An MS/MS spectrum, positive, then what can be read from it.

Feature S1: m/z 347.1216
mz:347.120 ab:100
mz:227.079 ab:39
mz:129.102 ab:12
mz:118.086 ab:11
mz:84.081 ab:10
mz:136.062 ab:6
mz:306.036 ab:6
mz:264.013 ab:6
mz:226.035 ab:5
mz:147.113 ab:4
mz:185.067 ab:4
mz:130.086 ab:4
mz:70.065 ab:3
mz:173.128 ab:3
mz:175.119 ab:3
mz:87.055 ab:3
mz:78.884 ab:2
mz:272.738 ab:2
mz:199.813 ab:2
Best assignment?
Likely fructosyl-lysine, NC(CCCCNCC(=O)C(O)C(O)C(O)CO)C(=O)O (C12H24N2O7, [M+K]+). Likely class: Carboxylic acids and derivatives. Another ion of the same compound would help confirm this. It comes off at 17 s.
Peak formulas, by exact mass: 70.065: C4H8N+; 84.081: C5H10N+; 87.055: C3H7N2O+; 118.086: C5H12NO2+ (piece *CCCC(N)C(=O)O); 129.102: C6H13N2O+; 130.086: C6H12NO2+ (piece *CCCCC(N)C(=O)O); 147.113: C6H15N2O2+ (piece *NCCCCC(N)C(=O)O); 173.128: C8H17N2O2+; 227.079: C8H16KN2O3+; 347.120: precursor

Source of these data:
Source: Mus musculus
Mass spectrometer: Q Exactive
Sex: female
Extract: methanol-water (1:1)
Method: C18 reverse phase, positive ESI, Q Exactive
Dataset: ABX 3D Mouse Plates 17-21
Keywords: Antibiotics, mouse models
